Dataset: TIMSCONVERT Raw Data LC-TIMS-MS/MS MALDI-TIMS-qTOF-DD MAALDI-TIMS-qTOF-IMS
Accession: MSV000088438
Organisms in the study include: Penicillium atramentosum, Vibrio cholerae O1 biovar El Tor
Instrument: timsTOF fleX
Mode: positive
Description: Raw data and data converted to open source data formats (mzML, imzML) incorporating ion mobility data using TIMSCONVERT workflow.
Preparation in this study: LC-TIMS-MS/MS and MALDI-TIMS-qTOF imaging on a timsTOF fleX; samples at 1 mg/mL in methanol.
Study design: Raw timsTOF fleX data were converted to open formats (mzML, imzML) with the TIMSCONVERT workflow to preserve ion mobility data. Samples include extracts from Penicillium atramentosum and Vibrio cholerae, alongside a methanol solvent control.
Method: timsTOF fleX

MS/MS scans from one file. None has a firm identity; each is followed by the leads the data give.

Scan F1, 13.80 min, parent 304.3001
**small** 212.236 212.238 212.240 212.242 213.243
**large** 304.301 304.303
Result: Tentative composition C21H38N+. This scan alone may not settle the call.

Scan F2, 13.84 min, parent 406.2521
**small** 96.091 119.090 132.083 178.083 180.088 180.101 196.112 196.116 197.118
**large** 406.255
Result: Tentative composition C30H32N+.

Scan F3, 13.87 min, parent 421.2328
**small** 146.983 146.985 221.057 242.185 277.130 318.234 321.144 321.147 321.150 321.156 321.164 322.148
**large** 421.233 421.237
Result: Tentative composition C18H39NaO7P+.

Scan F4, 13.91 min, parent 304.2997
**small** 212.238 [C14H30N+ (loss of C7H8)] 212.240 212.242 213.243 213.245 304.298 [C21H38N+ (precursor)]
**large** 304.301 [C21H38N+ (precursor)] 304.303 [C21H38N+ (precursor)]
Result: Tentative composition C21H38N+. Estimated probability 0.89.

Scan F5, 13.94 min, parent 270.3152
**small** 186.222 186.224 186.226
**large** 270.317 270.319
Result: Tentative composition C18H40N+.

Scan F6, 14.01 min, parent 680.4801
**small** 552.327 [C33H47NO4P+] 607.374 607.394 [C38H56O4P+ (loss of C4H11N)] 607.397 663.435 663.455 [C42H64O4P+ (loss of NH3)] 663.463 664.453 664.465 665.459 665.463
**large** 663.451 [C42H64O4P+ (loss of NH3)] 663.459 [C42H64O4P+ (loss of NH3)] 664.461
Result: Likely Tris(2,4-di-tert-butylphenyl)phosphate, CC(C)(C)c1ccc(OP(=O)(Oc2ccc(C(C)(C)C)cc2C(C)(C)C)Oc2ccc(C(C)(C)C)cc2C(C)(C)C)c(C(C)(C)C)c1 (C42H63O4P, [M+NH4]+). Estimated probability 0.83.

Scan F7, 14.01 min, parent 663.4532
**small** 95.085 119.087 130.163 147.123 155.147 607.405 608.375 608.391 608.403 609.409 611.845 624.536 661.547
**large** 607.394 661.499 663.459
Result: Tentative composition C42H64O4P+.

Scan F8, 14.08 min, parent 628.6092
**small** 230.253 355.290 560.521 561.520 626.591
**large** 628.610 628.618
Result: Likely inorganic or metal-containing ion. Estimated probability 0.65.
